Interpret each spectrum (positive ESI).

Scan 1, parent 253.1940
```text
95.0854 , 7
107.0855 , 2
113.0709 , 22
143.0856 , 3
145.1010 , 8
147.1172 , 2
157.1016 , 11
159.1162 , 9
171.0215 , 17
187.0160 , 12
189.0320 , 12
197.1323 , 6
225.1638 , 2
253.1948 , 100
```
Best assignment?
Ion formula probably C19H25+. May be an in-source fragment. RT 499 s.

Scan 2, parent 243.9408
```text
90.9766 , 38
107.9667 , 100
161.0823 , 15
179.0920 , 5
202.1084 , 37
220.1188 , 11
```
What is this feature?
Likely salt cluster ion: C2H2NO7Na4+. Confidence 0.96. RT 569 s.

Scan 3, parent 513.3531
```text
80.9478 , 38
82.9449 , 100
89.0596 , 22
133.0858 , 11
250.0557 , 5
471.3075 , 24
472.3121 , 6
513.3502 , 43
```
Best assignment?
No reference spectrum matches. Formula: undetermined. Precursor loses C3H6 to 471.3075. Low-mass fragments fit 133.0858 C6H13O3+, 89.0596 C4H9O2+. Commonly read as 89.0596 (polyethylene glycol unit), though other structures fit. RT 496 s.

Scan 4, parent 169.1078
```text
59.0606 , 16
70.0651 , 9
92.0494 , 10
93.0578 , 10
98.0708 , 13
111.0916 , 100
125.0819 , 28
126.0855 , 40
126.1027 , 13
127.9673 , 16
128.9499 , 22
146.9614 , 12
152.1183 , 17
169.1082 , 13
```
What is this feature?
Likely formula C7H12N4O ([M+H]+, ion C7H13N4O+). Confidence 0.79. RT 511 s.
Possible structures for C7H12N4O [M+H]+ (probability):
  1,3,5-trimethylpyrazole-4-carbohydrazide, Cc1nn(C)c(C)c1C(=O)NN (0.13)
  other (0.87)
Annotated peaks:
  59.0606 C2H7N2+
  70.0651 C4H8N+ (loss of C3H5N3O)
  92.0494 C6H6N+ (loss of CH7N3O)
  93.0578 C6H7N+•
  98.0708 C4H8N3+ (loss of C3H5NO)
  111.0916 C6H11N2+ (loss of CH2N2O)
  125.0819 C5H9N4+ (loss of C2H4O)
  126.1027 C6H12N3+ (loss of HNCO)
  169.1082 C7H13N4O+ (precursor)

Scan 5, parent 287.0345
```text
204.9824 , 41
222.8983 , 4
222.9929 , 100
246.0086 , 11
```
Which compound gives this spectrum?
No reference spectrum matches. Candidate ion formulas, none certain: C9H12N4O3PS+, score 0.18. RT 777 s.

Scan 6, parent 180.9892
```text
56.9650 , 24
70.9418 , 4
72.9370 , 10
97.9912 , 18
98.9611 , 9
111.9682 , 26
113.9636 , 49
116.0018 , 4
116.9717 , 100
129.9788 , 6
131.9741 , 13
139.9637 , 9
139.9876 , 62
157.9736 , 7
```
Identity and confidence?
Reads as inorganic or metal-containing ion. Confidence 0.80. RT 765 s.

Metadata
Organism: Capra hircus
Acquired on: Q Exactive
Preparation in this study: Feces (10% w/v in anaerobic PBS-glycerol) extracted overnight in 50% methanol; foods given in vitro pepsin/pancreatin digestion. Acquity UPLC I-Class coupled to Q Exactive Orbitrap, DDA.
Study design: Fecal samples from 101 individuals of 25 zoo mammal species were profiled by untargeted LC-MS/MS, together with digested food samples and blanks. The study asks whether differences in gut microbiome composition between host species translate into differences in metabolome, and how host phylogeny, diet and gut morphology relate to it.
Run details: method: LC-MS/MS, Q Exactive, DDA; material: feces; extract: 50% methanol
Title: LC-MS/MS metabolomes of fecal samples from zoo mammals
Tags: Feces
MassIVE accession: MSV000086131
